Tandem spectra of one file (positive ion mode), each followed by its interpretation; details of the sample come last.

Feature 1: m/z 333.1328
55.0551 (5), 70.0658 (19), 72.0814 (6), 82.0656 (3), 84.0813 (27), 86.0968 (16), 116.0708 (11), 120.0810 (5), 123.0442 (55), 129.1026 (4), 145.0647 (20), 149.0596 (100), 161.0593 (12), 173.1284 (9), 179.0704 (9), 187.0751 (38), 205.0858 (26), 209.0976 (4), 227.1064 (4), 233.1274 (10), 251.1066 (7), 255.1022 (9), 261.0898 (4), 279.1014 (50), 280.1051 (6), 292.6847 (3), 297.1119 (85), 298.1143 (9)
Neutral losses: 2 H2O to 297.1119, 3 H2O to 279.1014, C6H10O4 to 187.0751. By mass alone: 173.1284 C8H17N2O2+, 123.0442 C7H7O2+, 120.0810 C8H10N+, 116.0708 C5H10NO2+, 86.0968 C5H12N+, 84.0813 C5H10N+, 72.0814 C4H10N+, 70.0658 C4H8N+. Commonly read as 86.0968 (leucine or isoleucine immonium), 84.0813 (lysine or pipecolate immonium), 70.0658 (proline immonium), though other structures fit. Retention time: 2.7 min.

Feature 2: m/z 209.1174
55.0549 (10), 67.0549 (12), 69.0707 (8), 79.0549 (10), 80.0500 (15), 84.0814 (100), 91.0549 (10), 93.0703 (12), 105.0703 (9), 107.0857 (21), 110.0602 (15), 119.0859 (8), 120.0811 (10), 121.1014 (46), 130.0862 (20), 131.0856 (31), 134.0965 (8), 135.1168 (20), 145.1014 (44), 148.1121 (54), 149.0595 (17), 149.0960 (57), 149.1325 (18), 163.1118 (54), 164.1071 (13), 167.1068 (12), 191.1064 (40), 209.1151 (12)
Neutral losses: H2O to 191.1064, CH2O2 to 163.1118, C2H4O2 to 149.0960, CH2O2 + H2O to 145.1014. By mass alone: 164.1071 C10H14NO+, 163.1118 C11H15O+, 149.1325 C11H17+, 149.0960 C10H13O+, 148.1121 C10H14N+, 145.1014 C11H13+, 135.1168 C10H15+, 134.0965 C9H12N+, 131.0856 C10H11+, 121.1014 C9H13+, 119.0859 C9H11+, 107.0857 C8H11+, 105.0703 C8H9+, 93.0703 C7H9+, 91.0549 C7H7+, 84.0814 C5H10N+, 79.0549 C6H7+, 55.0549 C4H7+. Commonly read as 84.0814 (lysine or pipecolate immonium), though other structures fit. Retention time: 2.7 min.

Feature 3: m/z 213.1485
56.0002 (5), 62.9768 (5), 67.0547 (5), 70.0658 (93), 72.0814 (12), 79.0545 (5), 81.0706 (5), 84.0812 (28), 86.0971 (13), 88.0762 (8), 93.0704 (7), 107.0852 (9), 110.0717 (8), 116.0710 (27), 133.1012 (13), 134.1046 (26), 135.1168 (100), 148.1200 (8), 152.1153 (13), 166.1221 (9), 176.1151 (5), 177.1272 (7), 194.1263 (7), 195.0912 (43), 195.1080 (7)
By mass alone: 135.1168 C10H15+, 107.0852 C8H11+, 93.0704 C7H9+, 81.0706 C6H9+, 79.0545 C6H7+, 67.0547 C5H7+. Retention time: 2.7 min.

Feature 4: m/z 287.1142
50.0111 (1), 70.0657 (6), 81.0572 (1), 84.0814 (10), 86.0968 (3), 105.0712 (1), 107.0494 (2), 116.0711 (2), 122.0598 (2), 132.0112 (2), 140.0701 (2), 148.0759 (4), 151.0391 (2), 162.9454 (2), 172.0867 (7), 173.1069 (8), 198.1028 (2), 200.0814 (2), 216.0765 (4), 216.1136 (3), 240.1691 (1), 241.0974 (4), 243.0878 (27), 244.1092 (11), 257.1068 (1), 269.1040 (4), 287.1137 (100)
C14H15N4O3+; most likely C14H14N4O3 as [M+H]+. No structure assigned. This scan alone may not settle the call. (p = 0.79). Retention time: 2.7 min.
Peaks: 287.1137 precursor; 269.1040 C14H13N4O2+ (loss of H2O); 244.1092 C13H14N3O2+ (loss of HNCO); 243.0878 C12H11N4O2+ (loss of C2H4O); 216.1136 C12H14N3O+ (loss of C2HNO2); 216.0765 C11H10N3O2+ (loss of C3H5NO); 200.0814 C11H10N3O+ (loss of C3H5NO2); 198.1028 C12H12N3+ (loss of C2H3NO3); 173.1069 C11H13N2+; 172.0867 C10H10N3+; 151.0391 C8H7O3+; 148.0759 C9H10NO+; 140.0701 C7H10NO2+; 122.0598 C7H8NO+; 116.0711 C5H10NO2+; 107.0494 C7H7O+; 84.0814 C5H10N+; 70.0657 C4H8N+
Structure candidates for C14H14N4O3 [M+H]+, most likely first: 10-(2-hydroxyethyl)-7,8-dimethylbenzo[g]pteridine-2,4-dione, Cc1cc2nc3c(=O)[nH]c(=O)nc-3n(CCO)c2cc1C 0.46; not listed 0.54

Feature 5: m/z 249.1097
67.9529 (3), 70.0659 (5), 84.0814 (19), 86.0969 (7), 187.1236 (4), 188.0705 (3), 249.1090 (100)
By mass alone: 86.0969 C5H12N+, 84.0814 C5H10N+. Commonly read as 86.0969 (leucine or isoleucine immonium), 84.0814 (lysine or pipecolate immonium), though other structures fit. Retention time: 2.7 min.

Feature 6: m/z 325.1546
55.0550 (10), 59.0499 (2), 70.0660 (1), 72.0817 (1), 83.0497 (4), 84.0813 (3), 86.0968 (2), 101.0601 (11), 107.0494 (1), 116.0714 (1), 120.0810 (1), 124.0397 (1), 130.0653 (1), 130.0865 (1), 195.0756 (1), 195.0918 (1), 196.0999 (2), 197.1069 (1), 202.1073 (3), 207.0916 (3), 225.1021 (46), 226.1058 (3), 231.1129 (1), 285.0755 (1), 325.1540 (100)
Formula candidates: C19H21N2O3+, score 0.74. If right, neutral C19H20N2O3, [M+H]+. Under C19H21N2O3+: peaks explained: 225.1021 C14H13N2O+, 207.0916 C14H11N2+, 101.0601 C5H9O2+, 84.0813 C5H10N+, 83.0497 C5H7O+, 55.0550 C4H7+. Retention time: 2.7 min.

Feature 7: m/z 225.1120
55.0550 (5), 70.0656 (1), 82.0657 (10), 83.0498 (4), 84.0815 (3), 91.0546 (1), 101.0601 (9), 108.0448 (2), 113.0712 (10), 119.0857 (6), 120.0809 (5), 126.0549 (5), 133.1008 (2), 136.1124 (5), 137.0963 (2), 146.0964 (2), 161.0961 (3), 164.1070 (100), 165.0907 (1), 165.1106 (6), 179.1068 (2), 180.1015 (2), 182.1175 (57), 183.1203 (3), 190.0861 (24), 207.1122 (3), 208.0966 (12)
The ion is C12H17O4+. Another ion of the same compound would help confirm this. Some main peaks are unassigned, so the spectrum may be mixed. Retention time: 2.7 min.

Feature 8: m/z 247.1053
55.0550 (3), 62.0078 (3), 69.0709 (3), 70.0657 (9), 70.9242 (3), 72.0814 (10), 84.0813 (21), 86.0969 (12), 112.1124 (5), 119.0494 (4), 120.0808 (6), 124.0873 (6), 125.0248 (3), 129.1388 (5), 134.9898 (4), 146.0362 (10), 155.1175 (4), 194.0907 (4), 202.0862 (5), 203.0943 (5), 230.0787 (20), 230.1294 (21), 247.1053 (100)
C11H16N2NaO3+; most likely C11H16N2O3 as [M+Na]+. No structure assigned. Another ion of the same compound would help confirm this. (p = 0.80). Retention time: 2.7 min.
Peaks: 247.1053 precursor; 230.0787 C11H13NNaO3+ (loss of NH3); 155.1175 C8H15N2O+ (loss of C3HNaO2); 146.0362 C9H6O2+•; 120.0808 C8H10N+; 119.0494 C8H7O+; 112.1124 C7H14N+; 86.0969 C5H12N+; 84.0813 C5H10N+; 72.0814 C4H10N+; 70.0657 C4H8N+; 69.0709 C5H9+; 55.0550 C4H7+

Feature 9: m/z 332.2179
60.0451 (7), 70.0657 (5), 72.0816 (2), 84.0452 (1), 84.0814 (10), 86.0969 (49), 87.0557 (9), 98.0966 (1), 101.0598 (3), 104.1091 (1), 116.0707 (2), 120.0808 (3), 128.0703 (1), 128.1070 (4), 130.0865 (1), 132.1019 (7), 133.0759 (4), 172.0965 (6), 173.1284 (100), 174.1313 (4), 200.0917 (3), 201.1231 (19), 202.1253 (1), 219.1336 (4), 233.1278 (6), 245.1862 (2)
Tentatively Ser-Ile-Leu, CCC(C)C(NC(=O)C(N)CO)C(=O)NC(CC(C)C)C(=O)O or a related isomer (C15H29N3O5, [M+H]+). Class: Carboxylic acids and derivatives. (p = 0.51). Retention time: 2.7 min.
Peaks: 233.1278 C13H17N2O2+ (loss of C2H13NO3); 201.1231 C9H17N2O3+; 173.1284 C8H17N2O2+; 172.0965 C8H14NO3+; 132.1019 C6H14NO2+; 87.0557 C3H7N2O+; 86.0969 C5H12N+; 84.0814 C5H10N+; 70.0657 C4H8N+; 60.0451 C2H6NO+
Structure candidates for C15H29N3O5 [M+H]+, most likely first: Ser-Ile-Ile, CCC(C)C(NC(=O)C(NC(=O)C(N)CO)C(C)CC)C(=O)O 0.16; Ser-Ile-Leu, CCC(C)C(NC(=O)C(N)CO)C(=O)NC(CC(C)C)C(=O)O 0.10; Ser-Leu-Leu, CC(C)CC(NC(=O)C(CC(C)C)NC(=O)C(N)CO)C(=O)O 0.04; Ser-Leu-Ile, CCC(C)C(NC(=O)C(CC(C)C)NC(=O)C(N)CO)C(=O)O 0.04; not listed 0.66

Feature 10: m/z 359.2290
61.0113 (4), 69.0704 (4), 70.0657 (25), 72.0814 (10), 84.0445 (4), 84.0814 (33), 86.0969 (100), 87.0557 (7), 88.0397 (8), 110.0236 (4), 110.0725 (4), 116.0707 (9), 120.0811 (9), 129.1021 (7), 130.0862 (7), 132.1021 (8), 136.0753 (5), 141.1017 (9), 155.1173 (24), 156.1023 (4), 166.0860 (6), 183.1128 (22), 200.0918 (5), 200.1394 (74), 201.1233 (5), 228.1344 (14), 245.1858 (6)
Tentatively Asn-Leu-Ile, CCC(C)C(NC(=O)C(CC(C)C)NC(=O)C(N)CC(N)=O)C(=O)O or a related isomer (C16H30N4O5, [M+H]+). (p = 0.52). Retention time: 2.7 min.
Peaks: 245.1858 C12H25N2O3+; 228.1344 C10H18N3O3+; 201.1233 C9H17N2O3+; 200.1394 C9H18N3O2+; 200.0918 C9H14NO4+; 183.1128 C9H15N2O2+; 166.0860 C9H12NO2+; 156.1023 C8H14NO2+; 155.1173 C8H15N2O+; 141.1017 C7H13N2O+; 136.0753 C8H10NO+; 132.1021 C6H14NO2+; 130.0862 C6H12NO2+; 129.1021 C6H13N2O+; 120.0811 C8H10N+; 116.0707 C5H10NO2+; 110.0236 C5H4NO2+; 88.0397 C3H6NO2+; 87.0557 C3H7N2O+; 86.0969 C5H12N+; 84.0814 C5H10N+; 84.0445 C4H6NO+; 72.0814 C4H10N+; 70.0657 C4H8N+

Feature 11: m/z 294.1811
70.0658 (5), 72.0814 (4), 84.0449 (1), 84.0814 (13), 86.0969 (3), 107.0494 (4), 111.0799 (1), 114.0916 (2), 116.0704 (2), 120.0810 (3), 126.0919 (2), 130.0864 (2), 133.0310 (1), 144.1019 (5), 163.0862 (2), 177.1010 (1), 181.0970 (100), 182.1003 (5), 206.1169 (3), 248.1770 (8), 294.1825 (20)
Best ion formula, uncertain: C15H24N3O3+. (p = 0.69). Retention time: 2.7 min.
Peaks: 294.1825 precursor; 248.1770 C14H22N3O+ (loss of CH2O2); 181.0970 C9H13N2O2+; 144.1019 C7H14NO2+; 84.0814 C5H10N+; 70.0658 C4H8N+

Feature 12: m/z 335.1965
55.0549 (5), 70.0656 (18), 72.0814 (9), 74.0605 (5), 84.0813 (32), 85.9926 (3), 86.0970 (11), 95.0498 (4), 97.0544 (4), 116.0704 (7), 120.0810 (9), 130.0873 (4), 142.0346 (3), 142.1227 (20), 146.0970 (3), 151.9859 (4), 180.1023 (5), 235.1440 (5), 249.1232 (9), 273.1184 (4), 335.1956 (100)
Best ion formula, uncertain: C18H27N2O4+. Another ion of the same compound would help confirm this. (p = 0.68). Retention time: 2.7 min.
Peaks: 335.1956 precursor; 249.1232 C13H17N2O3+ (loss of C5H10O); 235.1440 C13H19N2O2+; 180.1023 C10H14NO2+; 146.0970 C10H12N+; 142.1227 C8H16NO+; 130.0873 C6H12NO2+; 120.0810 C8H10N+; 116.0704 C5H10NO2+; 95.0498 C6H7O+; 86.0970 C5H12N+; 84.0813 C5H10N+; 74.0605 C3H8NO+; 72.0814 C4H10N+; 70.0656 C4H8N+; 55.0549 C4H7+

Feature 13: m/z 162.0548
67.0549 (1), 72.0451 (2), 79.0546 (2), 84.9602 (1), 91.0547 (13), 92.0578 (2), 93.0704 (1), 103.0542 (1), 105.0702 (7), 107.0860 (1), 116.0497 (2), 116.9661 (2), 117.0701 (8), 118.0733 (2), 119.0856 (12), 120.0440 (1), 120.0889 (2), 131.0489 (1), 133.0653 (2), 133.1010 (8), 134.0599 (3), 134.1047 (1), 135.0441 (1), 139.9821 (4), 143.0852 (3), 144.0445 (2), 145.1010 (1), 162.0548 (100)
C9H8NO2+; most likely C9H7NO2 as [M+H]+. No structure assigned. Retention time: 2.7 min.

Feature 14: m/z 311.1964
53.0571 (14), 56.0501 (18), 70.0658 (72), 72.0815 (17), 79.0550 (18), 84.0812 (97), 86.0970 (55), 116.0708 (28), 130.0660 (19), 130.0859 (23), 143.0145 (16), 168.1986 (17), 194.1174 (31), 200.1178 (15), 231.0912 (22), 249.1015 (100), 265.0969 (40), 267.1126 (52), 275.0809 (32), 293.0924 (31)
By mass alone: 116.0708 C5H10NO2+, 86.0970 C5H12N+, 84.0812 C5H10N+, 72.0815 C4H10N+, 70.0658 C4H8N+, 56.0501 C3H6N+. Commonly read as 86.0970 (leucine or isoleucine immonium), 84.0812 (lysine or pipecolate immonium), 70.0658 (proline immonium), though other structures fit. Retention time: 2.7 min.

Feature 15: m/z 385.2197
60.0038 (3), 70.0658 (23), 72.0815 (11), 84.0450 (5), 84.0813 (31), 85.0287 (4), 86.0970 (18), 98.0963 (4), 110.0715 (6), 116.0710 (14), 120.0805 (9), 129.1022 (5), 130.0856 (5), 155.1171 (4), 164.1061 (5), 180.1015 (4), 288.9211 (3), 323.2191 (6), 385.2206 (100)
By mass alone: 129.1022 C6H13N2O+, 120.0805 C8H10N+, 116.0710 C5H10NO2+, 110.0715 C5H8N3+, 98.0963 C6H12N+, 86.0970 C5H12N+, 85.0287 C4H5O2+, 84.0813 C5H10N+, 84.0450 C4H6NO+. Commonly read as 120.0805 (phenylalanine immonium), 110.0715 (histidine immonium), 86.0970 (leucine or isoleucine immonium), though other structures fit. Retention time: 2.8 min.

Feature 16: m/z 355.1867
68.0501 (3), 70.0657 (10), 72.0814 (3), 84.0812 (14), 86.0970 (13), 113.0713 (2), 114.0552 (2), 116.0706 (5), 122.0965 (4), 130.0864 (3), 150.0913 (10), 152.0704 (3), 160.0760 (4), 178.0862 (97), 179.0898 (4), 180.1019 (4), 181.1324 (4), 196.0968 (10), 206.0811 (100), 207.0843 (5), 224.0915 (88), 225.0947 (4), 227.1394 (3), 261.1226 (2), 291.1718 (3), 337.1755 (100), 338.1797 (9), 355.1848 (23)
Best ion formula, uncertain: C17H27N2O6+. (p = 0.54). Retention time: 2.8 min.
Peaks: 355.1848 precursor; 337.1755 C17H25N2O5+ (loss of H2O); 224.0915 C11H14NO4+; 206.0811 C11H12NO3+; 196.0968 C10H14NO3+; 178.0862 C10H12NO2+; 160.0760 C10H10NO+; 150.0913 C9H12NO+; 122.0965 C8H12N+; 116.0706 C5H10NO2+; 86.0970 C5H12N+; 84.0812 C5H10N+; 70.0657 C4H8N+

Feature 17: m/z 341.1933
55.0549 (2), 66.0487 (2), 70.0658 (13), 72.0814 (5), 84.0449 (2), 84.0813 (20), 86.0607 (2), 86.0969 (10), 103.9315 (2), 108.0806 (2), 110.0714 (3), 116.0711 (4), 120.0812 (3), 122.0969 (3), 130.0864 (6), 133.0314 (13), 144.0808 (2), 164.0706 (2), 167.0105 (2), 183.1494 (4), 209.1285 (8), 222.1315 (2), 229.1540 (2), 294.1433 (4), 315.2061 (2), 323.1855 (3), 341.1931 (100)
By mass alone: 144.0808 C10H10N+, 130.0864 C6H12NO2+, 122.0969 C8H12N+, 120.0812 C8H10N+, 116.0711 C5H10NO2+, 110.0714 C5H8N3+, 108.0806 C7H10N+, 86.0969 C5H12N+, 86.0607 C4H8NO+, 84.0813 C5H10N+, 84.0449 C4H6NO+, 72.0814 C4H10N+, 70.0658 C4H8N+. Commonly read as 86.0969 (leucine or isoleucine immonium), 84.0813 (lysine or pipecolate immonium), 70.0658 (proline immonium), though other structures fit. Retention time: 2.8 min.

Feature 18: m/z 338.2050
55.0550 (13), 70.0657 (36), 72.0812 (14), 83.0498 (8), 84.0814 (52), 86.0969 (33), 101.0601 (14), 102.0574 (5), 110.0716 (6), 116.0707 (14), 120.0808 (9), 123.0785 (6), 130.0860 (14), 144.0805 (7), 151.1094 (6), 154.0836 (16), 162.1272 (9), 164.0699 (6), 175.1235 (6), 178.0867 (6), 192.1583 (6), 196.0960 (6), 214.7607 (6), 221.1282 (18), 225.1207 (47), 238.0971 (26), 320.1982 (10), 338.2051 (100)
C15H29N3NaO4+; most likely C15H29N3O4 as [M+Na]+. No structure assigned. This scan alone may not settle the call. (p = 0.88). Retention time: 2.8 min.
Peaks: 338.2051 precursor; 225.1207 C9H18N2NaO3+; 221.1282 C12H17N2O2+; 178.0867 C10H12NO2+; 175.1235 C11H15N2+; 164.0699 C9H10NO2+; 162.1272 C11H16N+; 154.0836 C6H13NNaO2+; 151.1094 C8H16NaO+; 144.0805 C10H10N+; 130.0860 C6H12NO2+; 123.0785 C6H12NaO+; 120.0808 C8H10N+; 116.0707 C5H10NO2+; 110.0716 C5H8N3+; 101.0601 C5H9O2+; 86.0969 C5H12N+; 84.0814 C5H10N+; 83.0498 C5H7O+; 72.0812 C4H10N+; 70.0657 C4H8N+; 55.0550 C4H7+

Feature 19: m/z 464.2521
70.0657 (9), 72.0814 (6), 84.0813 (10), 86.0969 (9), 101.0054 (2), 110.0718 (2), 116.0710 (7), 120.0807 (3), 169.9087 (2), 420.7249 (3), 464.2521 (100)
Best ion formula, uncertain: C25H35N3NaO4+. Another ion of the same compound would help confirm this. (p = 0.68). Retention time: 2.8 min.
Peaks: 464.2521 precursor; 120.0807 C8H10N+; 116.0710 C5H10NO2+; 110.0718 C5H8N3+; 86.0969 C5H12N+; 84.0813 C5H10N+; 72.0814 C4H10N+; 70.0657 C4H8N+

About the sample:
Source: Rattus norvegicus
Mass spectrometer: Q Exactive
Method: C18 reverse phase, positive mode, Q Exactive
Strain: Sprague Dawley
Material: feces
Extract: methanol-water methanol-water (1:1)
Time: time point 1
Treatment: prebiotic diet (GOS and polydextrose)
Latitude and longitude as deposited: 42.06 N, 87.67 W
Project: ONR Primary - Stool and Plasma
